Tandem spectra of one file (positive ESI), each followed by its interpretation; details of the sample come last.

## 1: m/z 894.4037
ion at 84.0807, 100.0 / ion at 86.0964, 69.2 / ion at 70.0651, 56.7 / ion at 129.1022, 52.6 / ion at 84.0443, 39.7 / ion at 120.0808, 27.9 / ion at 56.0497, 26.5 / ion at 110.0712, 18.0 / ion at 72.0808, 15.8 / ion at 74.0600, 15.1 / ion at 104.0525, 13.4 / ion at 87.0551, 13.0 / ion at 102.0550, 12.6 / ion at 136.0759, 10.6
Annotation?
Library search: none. No confident formula. Low-mass fragments fit 136.0759 C8H10NO+, 129.1022 C6H13N2O+, 120.0808 C8H10N+, 110.0712 C5H8N3+, 102.0550 C4H8NO2+, 87.0551 C3H7N2O+, 86.0964 C5H12N+, 84.0807 C5H10N+, 84.0443 C4H6NO+, 74.0600 C3H8NO+, 72.0808 C4H10N+, 70.0651 C4H8N+, 56.0497 C3H6N+. Often a marker: 120.0808 (phenylalanine immonium), 110.0712 (histidine immonium), 86.0964 (leucine or isoleucine immonium); isomers are possible. RT 4.8 min.

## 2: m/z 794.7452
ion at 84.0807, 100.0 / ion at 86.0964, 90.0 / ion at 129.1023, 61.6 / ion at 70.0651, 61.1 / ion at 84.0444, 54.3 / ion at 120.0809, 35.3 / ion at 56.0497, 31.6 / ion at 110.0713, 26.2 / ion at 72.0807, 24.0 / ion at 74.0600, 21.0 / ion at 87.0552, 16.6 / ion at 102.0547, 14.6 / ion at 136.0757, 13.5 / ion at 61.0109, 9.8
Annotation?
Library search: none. No confident formula. Low-mass fragments fit 136.0757 C8H10NO+, 129.1023 C6H13N2O+, 120.0809 C8H10N+, 110.0713 C5H8N3+, 102.0547 C4H8NO2+, 87.0552 C3H7N2O+, 86.0964 C5H12N+, 84.0807 C5H10N+, 84.0444 C4H6NO+, 74.0600 C3H8NO+, 72.0807 C4H10N+, 70.0651 C4H8N+, 56.0497 C3H6N+. Often a marker: 120.0809 (phenylalanine immonium), 110.0713 (histidine immonium), 86.0964 (leucine or isoleucine immonium); isomers are possible. RT 4.8 min.

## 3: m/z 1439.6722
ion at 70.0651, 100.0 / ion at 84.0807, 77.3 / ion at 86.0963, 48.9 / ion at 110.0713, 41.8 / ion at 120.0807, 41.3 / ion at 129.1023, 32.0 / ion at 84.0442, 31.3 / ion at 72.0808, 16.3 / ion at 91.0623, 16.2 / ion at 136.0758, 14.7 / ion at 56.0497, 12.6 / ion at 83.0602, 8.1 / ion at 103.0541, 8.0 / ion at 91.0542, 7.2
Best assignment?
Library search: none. No confident formula. Low-mass fragments fit 136.0758 C8H10NO+, 129.1023 C6H13N2O+, 120.0807 C8H10N+, 110.0713 C5H8N3+, 103.0541 C8H7+, 91.0542 C7H7+, 86.0963 C5H12N+, 84.0807 C5H10N+, 84.0442 C4H6NO+, 83.0602 C4H7N2+, 72.0808 C4H10N+, 70.0651 C4H8N+, 56.0497 C3H6N+. Often a marker: 120.0807 (phenylalanine immonium), 110.0713 (histidine immonium), 86.0963 (leucine or isoleucine immonium); isomers are possible. RT 4.9 min.

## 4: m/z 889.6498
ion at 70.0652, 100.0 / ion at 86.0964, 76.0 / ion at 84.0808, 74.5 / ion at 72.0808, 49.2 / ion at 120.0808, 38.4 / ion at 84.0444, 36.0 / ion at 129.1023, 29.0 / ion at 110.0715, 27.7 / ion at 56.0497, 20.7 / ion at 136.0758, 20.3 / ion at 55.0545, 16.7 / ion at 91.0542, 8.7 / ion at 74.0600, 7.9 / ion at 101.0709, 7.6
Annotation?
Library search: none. No confident formula. Low-mass fragments fit 136.0758 C8H10NO+, 129.1023 C6H13N2O+, 120.0808 C8H10N+, 110.0715 C5H8N3+, 101.0709 C4H9N2O+, 91.0542 C7H7+, 86.0964 C5H12N+, 84.0808 C5H10N+, 84.0444 C4H6NO+, 74.0600 C3H8NO+, 72.0808 C4H10N+, 70.0652 C4H8N+, 56.0497 C3H6N+, 55.0545 C4H7+. Often a marker: 136.0758 (tyrosine immonium), 120.0808 (phenylalanine immonium), 110.0715 (histidine immonium); isomers are possible. RT 5.0 min.

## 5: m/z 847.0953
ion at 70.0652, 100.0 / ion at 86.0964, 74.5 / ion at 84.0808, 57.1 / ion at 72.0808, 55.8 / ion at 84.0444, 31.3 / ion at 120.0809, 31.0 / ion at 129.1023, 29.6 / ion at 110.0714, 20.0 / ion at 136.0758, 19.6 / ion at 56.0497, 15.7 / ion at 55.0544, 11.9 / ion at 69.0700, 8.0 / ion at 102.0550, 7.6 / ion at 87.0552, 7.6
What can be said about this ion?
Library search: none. No confident formula. Low-mass fragments fit 136.0758 C8H10NO+, 129.1023 C6H13N2O+, 120.0809 C8H10N+, 110.0714 C5H8N3+, 102.0550 C4H8NO2+, 87.0552 C3H7N2O+, 86.0964 C5H12N+, 84.0808 C5H10N+, 84.0444 C4H6NO+, 72.0808 C4H10N+, 70.0652 C4H8N+, 69.0700 C5H9+, 56.0497 C3H6N+, 55.0544 C4H7+. Often a marker: 136.0758 (tyrosine immonium), 120.0809 (phenylalanine immonium), 110.0714 (histidine immonium); isomers are possible. RT 4.9 min.

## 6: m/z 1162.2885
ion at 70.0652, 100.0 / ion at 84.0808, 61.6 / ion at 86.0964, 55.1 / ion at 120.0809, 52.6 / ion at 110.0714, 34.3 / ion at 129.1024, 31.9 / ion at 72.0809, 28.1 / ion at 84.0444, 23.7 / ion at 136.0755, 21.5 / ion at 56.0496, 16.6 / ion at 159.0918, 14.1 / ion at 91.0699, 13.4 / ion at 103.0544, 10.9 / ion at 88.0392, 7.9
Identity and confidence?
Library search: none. No confident formula. Low-mass fragments fit 159.0918 C10H11N2+, 136.0755 C8H10NO+, 129.1024 C6H13N2O+, 120.0809 C8H10N+, 110.0714 C5H8N3+, 103.0544 C8H7+, 88.0392 C3H6NO2+, 86.0964 C5H12N+, 84.0808 C5H10N+, 84.0444 C4H6NO+, 72.0809 C4H10N+, 70.0652 C4H8N+, 56.0496 C3H6N+. Often a marker: 136.0755 (tyrosine immonium), 120.0809 (phenylalanine immonium), 110.0714 (histidine immonium); isomers are possible. RT 5.0 min.

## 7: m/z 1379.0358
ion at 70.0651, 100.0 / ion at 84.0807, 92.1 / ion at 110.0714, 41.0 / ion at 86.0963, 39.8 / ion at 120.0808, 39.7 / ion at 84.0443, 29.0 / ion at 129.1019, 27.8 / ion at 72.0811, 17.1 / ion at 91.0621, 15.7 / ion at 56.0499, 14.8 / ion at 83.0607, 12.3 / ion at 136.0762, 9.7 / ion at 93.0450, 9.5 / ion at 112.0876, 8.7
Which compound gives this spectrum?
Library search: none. No confident formula. Low-mass fragments fit 136.0762 C8H10NO+, 129.1019 C6H13N2O+, 120.0808 C8H10N+, 110.0714 C5H8N3+, 93.0450 C5H5N2+, 86.0963 C5H12N+, 84.0807 C5H10N+, 84.0443 C4H6NO+, 83.0607 C4H7N2+, 72.0811 C4H10N+, 70.0651 C4H8N+, 56.0499 C3H6N+. Often a marker: 120.0808 (phenylalanine immonium), 110.0714 (histidine immonium), 86.0963 (leucine or isoleucine immonium); isomers are possible. RT 4.8 min.

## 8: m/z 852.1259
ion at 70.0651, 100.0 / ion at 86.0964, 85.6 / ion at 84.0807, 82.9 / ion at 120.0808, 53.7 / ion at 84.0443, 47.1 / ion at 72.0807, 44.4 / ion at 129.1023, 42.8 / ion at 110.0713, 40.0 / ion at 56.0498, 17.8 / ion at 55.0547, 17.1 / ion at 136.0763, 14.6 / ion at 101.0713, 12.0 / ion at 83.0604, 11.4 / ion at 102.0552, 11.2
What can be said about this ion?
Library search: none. No confident formula. Low-mass fragments fit 129.1023 C6H13N2O+, 120.0808 C8H10N+, 110.0713 C5H8N3+, 102.0552 C4H8NO2+, 101.0713 C4H9N2O+, 86.0964 C5H12N+, 84.0807 C5H10N+, 84.0443 C4H6NO+, 83.0604 C4H7N2+, 72.0807 C4H10N+, 70.0651 C4H8N+, 56.0498 C3H6N+, 55.0547 C4H7+. Often a marker: 120.0808 (phenylalanine immonium), 110.0713 (histidine immonium), 86.0964 (leucine or isoleucine immonium); isomers are possible. RT 4.8 min.

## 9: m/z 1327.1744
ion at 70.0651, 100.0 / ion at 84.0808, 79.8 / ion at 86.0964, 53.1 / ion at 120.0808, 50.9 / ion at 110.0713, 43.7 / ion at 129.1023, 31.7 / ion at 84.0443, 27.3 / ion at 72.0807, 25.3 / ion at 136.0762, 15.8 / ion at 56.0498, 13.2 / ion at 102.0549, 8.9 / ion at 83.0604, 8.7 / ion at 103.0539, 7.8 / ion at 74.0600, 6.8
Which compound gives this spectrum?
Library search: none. No confident formula. Low-mass fragments fit 136.0762 C8H10NO+, 129.1023 C6H13N2O+, 120.0808 C8H10N+, 110.0713 C5H8N3+, 103.0539 C8H7+, 102.0549 C4H8NO2+, 86.0964 C5H12N+, 84.0808 C5H10N+, 84.0443 C4H6NO+, 83.0604 C4H7N2+, 74.0600 C3H8NO+, 72.0807 C4H10N+, 70.0651 C4H8N+, 56.0498 C3H6N+. Often a marker: 136.0762 (tyrosine immonium), 120.0808 (phenylalanine immonium), 110.0713 (histidine immonium); isomers are possible. RT 4.9 min.

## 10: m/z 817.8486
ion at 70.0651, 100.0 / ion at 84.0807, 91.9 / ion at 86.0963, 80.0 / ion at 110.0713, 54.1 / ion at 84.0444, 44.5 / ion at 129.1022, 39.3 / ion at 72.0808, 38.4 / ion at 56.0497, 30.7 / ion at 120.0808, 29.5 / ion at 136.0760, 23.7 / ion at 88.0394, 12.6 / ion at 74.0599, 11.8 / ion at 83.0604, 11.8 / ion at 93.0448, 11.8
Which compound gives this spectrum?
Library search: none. No confident formula. Low-mass fragments fit 136.0760 C8H10NO+, 129.1022 C6H13N2O+, 120.0808 C8H10N+, 110.0713 C5H8N3+, 93.0448 C5H5N2+, 88.0394 C3H6NO2+, 86.0963 C5H12N+, 84.0807 C5H10N+, 84.0444 C4H6NO+, 83.0604 C4H7N2+, 74.0599 C3H8NO+, 72.0808 C4H10N+, 70.0651 C4H8N+, 56.0497 C3H6N+. Often a marker: 136.0760 (tyrosine immonium), 120.0808 (phenylalanine immonium), 110.0713 (histidine immonium); isomers are possible. RT 4.8 min.

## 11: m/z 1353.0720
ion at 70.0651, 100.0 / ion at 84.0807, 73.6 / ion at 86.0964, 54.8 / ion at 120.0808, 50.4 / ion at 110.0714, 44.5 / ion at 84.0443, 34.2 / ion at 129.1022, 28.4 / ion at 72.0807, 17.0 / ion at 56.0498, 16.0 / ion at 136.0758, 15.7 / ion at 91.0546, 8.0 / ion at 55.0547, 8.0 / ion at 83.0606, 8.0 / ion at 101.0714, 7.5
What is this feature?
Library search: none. No confident formula. Low-mass fragments fit 136.0758 C8H10NO+, 129.1022 C6H13N2O+, 120.0808 C8H10N+, 110.0714 C5H8N3+, 101.0714 C4H9N2O+, 91.0546 C7H7+, 86.0964 C5H12N+, 84.0807 C5H10N+, 84.0443 C4H6NO+, 83.0606 C4H7N2+, 72.0807 C4H10N+, 70.0651 C4H8N+, 56.0498 C3H6N+, 55.0547 C4H7+. Often a marker: 136.0758 (tyrosine immonium), 120.0808 (phenylalanine immonium), 110.0714 (histidine immonium); isomers are possible. RT 4.9 min.

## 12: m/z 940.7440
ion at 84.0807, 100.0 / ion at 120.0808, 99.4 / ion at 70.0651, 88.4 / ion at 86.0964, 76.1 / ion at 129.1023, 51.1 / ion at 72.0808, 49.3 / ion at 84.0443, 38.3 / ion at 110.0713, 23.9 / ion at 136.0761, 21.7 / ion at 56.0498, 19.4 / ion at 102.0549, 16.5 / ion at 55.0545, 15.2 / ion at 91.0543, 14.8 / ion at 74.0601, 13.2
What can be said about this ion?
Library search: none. No confident formula. Low-mass fragments fit 136.0761 C8H10NO+, 129.1023 C6H13N2O+, 120.0808 C8H10N+, 110.0713 C5H8N3+, 102.0549 C4H8NO2+, 91.0543 C7H7+, 86.0964 C5H12N+, 84.0807 C5H10N+, 84.0443 C4H6NO+, 74.0601 C3H8NO+, 72.0808 C4H10N+, 70.0651 C4H8N+, 56.0498 C3H6N+, 55.0545 C4H7+. Often a marker: 136.0761 (tyrosine immonium), 120.0808 (phenylalanine immonium), 110.0713 (histidine immonium); isomers are possible. RT 4.8 min.

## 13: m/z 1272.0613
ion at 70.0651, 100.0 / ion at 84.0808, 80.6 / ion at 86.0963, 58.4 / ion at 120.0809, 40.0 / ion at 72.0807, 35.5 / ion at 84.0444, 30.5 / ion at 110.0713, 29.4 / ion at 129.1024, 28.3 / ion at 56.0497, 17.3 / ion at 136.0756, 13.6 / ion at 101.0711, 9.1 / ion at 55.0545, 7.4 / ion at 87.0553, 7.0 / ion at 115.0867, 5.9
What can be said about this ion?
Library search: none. No confident formula. Low-mass fragments fit 136.0756 C8H10NO+, 129.1024 C6H13N2O+, 120.0809 C8H10N+, 115.0867 C5H11N2O+, 110.0713 C5H8N3+, 101.0711 C4H9N2O+, 87.0553 C3H7N2O+, 86.0963 C5H12N+, 84.0808 C5H10N+, 84.0444 C4H6NO+, 72.0807 C4H10N+, 70.0651 C4H8N+, 56.0497 C3H6N+, 55.0545 C4H7+. Often a marker: 120.0809 (phenylalanine immonium), 110.0713 (histidine immonium), 86.0963 (leucine or isoleucine immonium); isomers are possible. RT 4.9 min.

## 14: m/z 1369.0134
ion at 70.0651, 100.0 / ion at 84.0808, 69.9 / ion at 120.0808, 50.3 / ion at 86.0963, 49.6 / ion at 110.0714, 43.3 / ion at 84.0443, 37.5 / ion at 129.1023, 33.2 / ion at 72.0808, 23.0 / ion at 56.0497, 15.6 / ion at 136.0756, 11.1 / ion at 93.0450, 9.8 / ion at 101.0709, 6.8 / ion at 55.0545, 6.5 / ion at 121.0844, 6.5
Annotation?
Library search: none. No confident formula. Low-mass fragments fit 136.0756 C8H10NO+, 129.1023 C6H13N2O+, 120.0808 C8H10N+, 110.0714 C5H8N3+, 101.0709 C4H9N2O+, 93.0450 C5H5N2+, 86.0963 C5H12N+, 84.0808 C5H10N+, 84.0443 C4H6NO+, 72.0808 C4H10N+, 70.0651 C4H8N+, 56.0497 C3H6N+, 55.0545 C4H7+. Often a marker: 120.0808 (phenylalanine immonium), 110.0714 (histidine immonium), 86.0963 (leucine or isoleucine immonium); isomers are possible. RT 4.9 min.

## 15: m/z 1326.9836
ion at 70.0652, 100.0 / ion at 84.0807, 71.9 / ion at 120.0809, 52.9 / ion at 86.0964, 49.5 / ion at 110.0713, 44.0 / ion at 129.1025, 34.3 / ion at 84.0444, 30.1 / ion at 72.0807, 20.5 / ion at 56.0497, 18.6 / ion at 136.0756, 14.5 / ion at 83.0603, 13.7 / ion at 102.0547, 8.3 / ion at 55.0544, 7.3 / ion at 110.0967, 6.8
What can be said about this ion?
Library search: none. No confident formula. Low-mass fragments fit 136.0756 C8H10NO+, 129.1025 C6H13N2O+, 120.0809 C8H10N+, 110.0967 C7H12N+, 110.0713 C5H8N3+, 102.0547 C4H8NO2+, 86.0964 C5H12N+, 84.0807 C5H10N+, 84.0444 C4H6NO+, 83.0603 C4H7N2+, 72.0807 C4H10N+, 70.0652 C4H8N+, 56.0497 C3H6N+, 55.0544 C4H7+. Often a marker: 120.0809 (phenylalanine immonium), 110.0713 (histidine immonium), 86.0964 (leucine or isoleucine immonium); isomers are possible. RT 4.8 min.

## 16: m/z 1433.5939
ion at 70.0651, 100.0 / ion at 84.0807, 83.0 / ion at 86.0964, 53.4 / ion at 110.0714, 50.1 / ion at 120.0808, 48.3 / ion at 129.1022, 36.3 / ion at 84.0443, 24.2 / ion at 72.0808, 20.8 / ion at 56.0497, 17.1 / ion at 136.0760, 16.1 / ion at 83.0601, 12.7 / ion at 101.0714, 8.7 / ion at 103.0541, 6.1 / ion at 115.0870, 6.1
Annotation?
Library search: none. No confident formula. Low-mass fragments fit 136.0760 C8H10NO+, 129.1022 C6H13N2O+, 120.0808 C8H10N+, 115.0870 C5H11N2O+, 110.0714 C5H8N3+, 103.0541 C8H7+, 101.0714 C4H9N2O+, 86.0964 C5H12N+, 84.0807 C5H10N+, 84.0443 C4H6NO+, 83.0601 C4H7N2+, 72.0808 C4H10N+, 70.0651 C4H8N+, 56.0497 C3H6N+. Often a marker: 136.0760 (tyrosine immonium), 120.0808 (phenylalanine immonium), 110.0714 (histidine immonium); isomers are possible. RT 4.9 min.

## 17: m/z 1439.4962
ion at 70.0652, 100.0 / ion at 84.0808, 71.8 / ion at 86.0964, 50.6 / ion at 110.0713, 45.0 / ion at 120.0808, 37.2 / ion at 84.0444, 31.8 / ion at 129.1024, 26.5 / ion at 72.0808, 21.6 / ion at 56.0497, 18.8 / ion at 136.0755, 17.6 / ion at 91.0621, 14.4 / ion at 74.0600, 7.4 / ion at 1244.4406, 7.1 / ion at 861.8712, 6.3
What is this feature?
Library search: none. No confident formula. Low-mass fragments fit 136.0755 C8H10NO+, 129.1024 C6H13N2O+, 120.0808 C8H10N+, 110.0713 C5H8N3+, 86.0964 C5H12N+, 84.0808 C5H10N+, 84.0444 C4H6NO+, 74.0600 C3H8NO+, 72.0808 C4H10N+, 70.0652 C4H8N+, 56.0497 C3H6N+. Often a marker: 136.0755 (tyrosine immonium), 120.0808 (phenylalanine immonium), 110.0713 (histidine immonium); isomers are possible. RT 4.9 min.

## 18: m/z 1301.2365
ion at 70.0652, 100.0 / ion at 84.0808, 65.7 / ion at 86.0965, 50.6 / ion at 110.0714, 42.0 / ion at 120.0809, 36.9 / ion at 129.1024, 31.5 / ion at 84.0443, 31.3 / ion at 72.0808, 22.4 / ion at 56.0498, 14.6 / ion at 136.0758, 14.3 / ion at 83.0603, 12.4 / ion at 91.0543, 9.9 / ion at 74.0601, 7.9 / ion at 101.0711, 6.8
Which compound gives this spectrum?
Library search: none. No confident formula. Low-mass fragments fit 136.0758 C8H10NO+, 129.1024 C6H13N2O+, 120.0809 C8H10N+, 110.0714 C5H8N3+, 101.0711 C4H9N2O+, 91.0543 C7H7+, 86.0965 C5H12N+, 84.0808 C5H10N+, 84.0443 C4H6NO+, 83.0603 C4H7N2+, 74.0601 C3H8NO+, 72.0808 C4H10N+, 70.0652 C4H8N+, 56.0498 C3H6N+. Often a marker: 120.0809 (phenylalanine immonium), 110.0714 (histidine immonium), 86.0965 (leucine or isoleucine immonium); isomers are possible. RT 4.9 min.

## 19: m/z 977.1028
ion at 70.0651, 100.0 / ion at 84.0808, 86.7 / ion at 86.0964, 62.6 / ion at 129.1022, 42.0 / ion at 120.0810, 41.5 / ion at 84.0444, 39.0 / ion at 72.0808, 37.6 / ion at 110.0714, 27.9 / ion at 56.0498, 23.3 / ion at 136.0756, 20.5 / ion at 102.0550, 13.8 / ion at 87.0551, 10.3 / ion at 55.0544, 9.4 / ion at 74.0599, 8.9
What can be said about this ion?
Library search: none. No confident formula. Low-mass fragments fit 136.0756 C8H10NO+, 129.1022 C6H13N2O+, 120.0810 C8H10N+, 110.0714 C5H8N3+, 102.0550 C4H8NO2+, 87.0551 C3H7N2O+, 86.0964 C5H12N+, 84.0808 C5H10N+, 84.0444 C4H6NO+, 74.0599 C3H8NO+, 72.0808 C4H10N+, 70.0651 C4H8N+, 56.0498 C3H6N+, 55.0544 C4H7+. Often a marker: 136.0756 (tyrosine immonium), 120.0810 (phenylalanine immonium), 110.0714 (histidine immonium); isomers are possible. RT 5.0 min.

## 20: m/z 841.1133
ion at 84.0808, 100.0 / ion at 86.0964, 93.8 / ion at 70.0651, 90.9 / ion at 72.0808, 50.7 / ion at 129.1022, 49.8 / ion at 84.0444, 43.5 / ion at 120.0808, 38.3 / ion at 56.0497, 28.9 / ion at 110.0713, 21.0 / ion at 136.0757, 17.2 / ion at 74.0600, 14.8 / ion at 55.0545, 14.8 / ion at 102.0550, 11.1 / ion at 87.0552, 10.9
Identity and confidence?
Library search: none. No confident formula. Low-mass fragments fit 136.0757 C8H10NO+, 129.1022 C6H13N2O+, 120.0808 C8H10N+, 110.0713 C5H8N3+, 102.0550 C4H8NO2+, 87.0552 C3H7N2O+, 86.0964 C5H12N+, 84.0808 C5H10N+, 84.0444 C4H6NO+, 74.0600 C3H8NO+, 72.0808 C4H10N+, 70.0651 C4H8N+, 56.0497 C3H6N+, 55.0545 C4H7+. Often a marker: 136.0757 (tyrosine immonium), 120.0808 (phenylalanine immonium), 110.0713 (histidine immonium); isomers are possible. RT 5.0 min.

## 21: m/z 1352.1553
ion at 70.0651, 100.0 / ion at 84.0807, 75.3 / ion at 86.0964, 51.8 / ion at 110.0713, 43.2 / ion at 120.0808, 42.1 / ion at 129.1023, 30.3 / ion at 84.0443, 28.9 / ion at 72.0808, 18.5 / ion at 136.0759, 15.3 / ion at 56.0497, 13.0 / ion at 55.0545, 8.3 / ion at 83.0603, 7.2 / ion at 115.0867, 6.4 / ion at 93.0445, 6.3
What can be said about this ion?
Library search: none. No confident formula. Low-mass fragments fit 136.0759 C8H10NO+, 129.1023 C6H13N2O+, 120.0808 C8H10N+, 115.0867 C5H11N2O+, 110.0713 C5H8N3+, 93.0445 C5H5N2+, 86.0964 C5H12N+, 84.0807 C5H10N+, 84.0443 C4H6NO+, 83.0603 C4H7N2+, 72.0808 C4H10N+, 70.0651 C4H8N+, 56.0497 C3H6N+, 55.0545 C4H7+. Often a marker: 136.0759 (tyrosine immonium), 120.0808 (phenylalanine immonium), 110.0713 (histidine immonium); isomers are possible. RT 4.9 min.

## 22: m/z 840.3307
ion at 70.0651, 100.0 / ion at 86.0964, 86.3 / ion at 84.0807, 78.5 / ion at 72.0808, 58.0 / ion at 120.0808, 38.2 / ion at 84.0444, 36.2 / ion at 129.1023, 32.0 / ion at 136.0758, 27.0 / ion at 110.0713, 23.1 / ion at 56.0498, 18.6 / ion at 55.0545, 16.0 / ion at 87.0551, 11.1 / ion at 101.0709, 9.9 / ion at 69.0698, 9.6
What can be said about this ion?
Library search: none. No confident formula. Low-mass fragments fit 136.0758 C8H10NO+, 129.1023 C6H13N2O+, 120.0808 C8H10N+, 110.0713 C5H8N3+, 101.0709 C4H9N2O+, 87.0551 C3H7N2O+, 86.0964 C5H12N+, 84.0807 C5H10N+, 84.0444 C4H6NO+, 72.0808 C4H10N+, 70.0651 C4H8N+, 69.0698 C5H9+, 56.0498 C3H6N+, 55.0545 C4H7+. Often a marker: 136.0758 (tyrosine immonium), 120.0808 (phenylalanine immonium), 110.0713 (histidine immonium); isomers are possible. RT 4.9 min.

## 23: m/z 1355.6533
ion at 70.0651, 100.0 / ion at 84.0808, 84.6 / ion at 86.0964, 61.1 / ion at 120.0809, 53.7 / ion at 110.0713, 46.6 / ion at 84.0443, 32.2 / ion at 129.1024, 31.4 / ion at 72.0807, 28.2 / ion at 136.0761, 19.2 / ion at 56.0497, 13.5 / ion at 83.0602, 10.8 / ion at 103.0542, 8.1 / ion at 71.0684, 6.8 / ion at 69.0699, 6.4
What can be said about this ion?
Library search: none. No confident formula. Low-mass fragments fit 136.0761 C8H10NO+, 129.1024 C6H13N2O+, 120.0809 C8H10N+, 110.0713 C5H8N3+, 103.0542 C8H7+, 86.0964 C5H12N+, 84.0808 C5H10N+, 84.0443 C4H6NO+, 83.0602 C4H7N2+, 72.0807 C4H10N+, 70.0651 C4H8N+, 69.0699 C5H9+, 56.0497 C3H6N+. Often a marker: 136.0761 (tyrosine immonium), 120.0809 (phenylalanine immonium), 110.0713 (histidine immonium); isomers are possible. RT 4.9 min.

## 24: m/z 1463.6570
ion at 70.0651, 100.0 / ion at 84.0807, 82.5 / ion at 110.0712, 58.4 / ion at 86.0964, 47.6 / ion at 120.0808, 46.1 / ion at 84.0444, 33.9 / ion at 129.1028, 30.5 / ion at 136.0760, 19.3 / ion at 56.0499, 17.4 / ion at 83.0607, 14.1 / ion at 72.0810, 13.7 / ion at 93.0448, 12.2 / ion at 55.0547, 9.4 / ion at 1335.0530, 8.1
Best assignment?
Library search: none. No confident formula. Low-mass fragments fit 136.0760 C8H10NO+, 129.1028 C6H13N2O+, 120.0808 C8H10N+, 110.0712 C5H8N3+, 93.0448 C5H5N2+, 86.0964 C5H12N+, 84.0807 C5H10N+, 84.0444 C4H6NO+, 83.0607 C4H7N2+, 72.0810 C4H10N+, 70.0651 C4H8N+, 56.0499 C3H6N+, 55.0547 C4H7+. Often a marker: 136.0760 (tyrosine immonium), 120.0808 (phenylalanine immonium), 110.0712 (histidine immonium); isomers are possible. RT 4.9 min.

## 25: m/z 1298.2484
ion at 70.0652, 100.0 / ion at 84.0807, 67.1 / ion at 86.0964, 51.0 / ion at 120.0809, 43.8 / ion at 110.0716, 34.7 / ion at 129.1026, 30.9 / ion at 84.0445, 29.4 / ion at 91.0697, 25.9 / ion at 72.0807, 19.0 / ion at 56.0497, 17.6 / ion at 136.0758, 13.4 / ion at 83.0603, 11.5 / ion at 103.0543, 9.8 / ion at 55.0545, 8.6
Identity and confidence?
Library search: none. No confident formula. Low-mass fragments fit 136.0758 C8H10NO+, 129.1026 C6H13N2O+, 120.0809 C8H10N+, 110.0716 C5H8N3+, 103.0543 C8H7+, 86.0964 C5H12N+, 84.0807 C5H10N+, 84.0445 C4H6NO+, 83.0603 C4H7N2+, 72.0807 C4H10N+, 70.0652 C4H8N+, 56.0497 C3H6N+, 55.0545 C4H7+. Often a marker: 120.0809 (phenylalanine immonium), 110.0716 (histidine immonium), 86.0964 (leucine or isoleucine immonium); isomers are possible. RT 4.9 min.

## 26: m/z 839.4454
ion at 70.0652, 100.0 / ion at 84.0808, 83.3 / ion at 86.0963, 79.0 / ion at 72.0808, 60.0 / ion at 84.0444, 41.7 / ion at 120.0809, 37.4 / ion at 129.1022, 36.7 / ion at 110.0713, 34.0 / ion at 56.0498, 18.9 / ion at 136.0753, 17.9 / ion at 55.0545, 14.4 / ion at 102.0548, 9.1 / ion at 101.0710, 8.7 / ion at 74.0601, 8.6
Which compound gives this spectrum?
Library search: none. No confident formula. Low-mass fragments fit 136.0753 C8H10NO+, 129.1022 C6H13N2O+, 120.0809 C8H10N+, 110.0713 C5H8N3+, 102.0548 C4H8NO2+, 101.0710 C4H9N2O+, 86.0963 C5H12N+, 84.0808 C5H10N+, 84.0444 C4H6NO+, 74.0601 C3H8NO+, 72.0808 C4H10N+, 70.0652 C4H8N+, 56.0498 C3H6N+, 55.0545 C4H7+. Often a marker: 136.0753 (tyrosine immonium), 120.0809 (phenylalanine immonium), 110.0713 (histidine immonium); isomers are possible. RT 4.9 min.

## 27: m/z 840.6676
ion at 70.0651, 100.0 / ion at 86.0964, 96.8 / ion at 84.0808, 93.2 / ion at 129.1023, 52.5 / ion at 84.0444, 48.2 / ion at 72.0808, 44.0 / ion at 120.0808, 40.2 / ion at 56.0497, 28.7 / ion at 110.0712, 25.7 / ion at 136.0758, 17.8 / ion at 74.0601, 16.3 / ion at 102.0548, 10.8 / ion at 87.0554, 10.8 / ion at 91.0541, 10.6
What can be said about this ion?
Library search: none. No confident formula. Low-mass fragments fit 136.0758 C8H10NO+, 129.1023 C6H13N2O+, 120.0808 C8H10N+, 110.0712 C5H8N3+, 102.0548 C4H8NO2+, 91.0541 C7H7+, 87.0554 C3H7N2O+, 86.0964 C5H12N+, 84.0808 C5H10N+, 84.0444 C4H6NO+, 74.0601 C3H8NO+, 72.0808 C4H10N+, 70.0651 C4H8N+, 56.0497 C3H6N+. Often a marker: 136.0758 (tyrosine immonium), 120.0808 (phenylalanine immonium), 110.0712 (histidine immonium); isomers are possible. RT 5.0 min.

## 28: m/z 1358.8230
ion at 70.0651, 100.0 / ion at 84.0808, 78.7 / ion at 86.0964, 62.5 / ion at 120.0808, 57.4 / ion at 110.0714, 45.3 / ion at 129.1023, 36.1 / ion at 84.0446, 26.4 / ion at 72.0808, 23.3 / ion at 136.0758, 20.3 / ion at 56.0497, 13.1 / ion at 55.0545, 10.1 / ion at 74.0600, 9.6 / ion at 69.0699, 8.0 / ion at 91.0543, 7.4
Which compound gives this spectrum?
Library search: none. No confident formula. Low-mass fragments fit 136.0758 C8H10NO+, 129.1023 C6H13N2O+, 120.0808 C8H10N+, 110.0714 C5H8N3+, 91.0543 C7H7+, 86.0964 C5H12N+, 84.0808 C5H10N+, 84.0446 C4H6NO+, 74.0600 C3H8NO+, 72.0808 C4H10N+, 70.0651 C4H8N+, 69.0699 C5H9+, 56.0497 C3H6N+, 55.0545 C4H7+. Often a marker: 136.0758 (tyrosine immonium), 120.0808 (phenylalanine immonium), 110.0714 (histidine immonium); isomers are possible. RT 4.9 min.

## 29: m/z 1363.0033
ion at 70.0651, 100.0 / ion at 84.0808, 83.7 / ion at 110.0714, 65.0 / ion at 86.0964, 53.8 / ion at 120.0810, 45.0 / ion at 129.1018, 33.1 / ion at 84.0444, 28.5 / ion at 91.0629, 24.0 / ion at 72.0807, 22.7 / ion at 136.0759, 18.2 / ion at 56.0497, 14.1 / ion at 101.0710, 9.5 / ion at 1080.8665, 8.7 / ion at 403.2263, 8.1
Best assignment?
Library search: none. No confident formula. Low-mass fragments fit 136.0759 C8H10NO+, 129.1018 C6H13N2O+, 120.0810 C8H10N+, 110.0714 C5H8N3+, 101.0710 C4H9N2O+, 86.0964 C5H12N+, 84.0808 C5H10N+, 84.0444 C4H6NO+, 72.0807 C4H10N+, 70.0651 C4H8N+, 56.0497 C3H6N+. Often a marker: 136.0759 (tyrosine immonium), 120.0810 (phenylalanine immonium), 110.0714 (histidine immonium); isomers are possible. RT 4.8 min.

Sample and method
Sample origin: Mus musculus
Mass spectrometer: Q Exactive
This injection: material: ileum; extract: 70% methanol
Study: BAAT knockout mouse metabolome
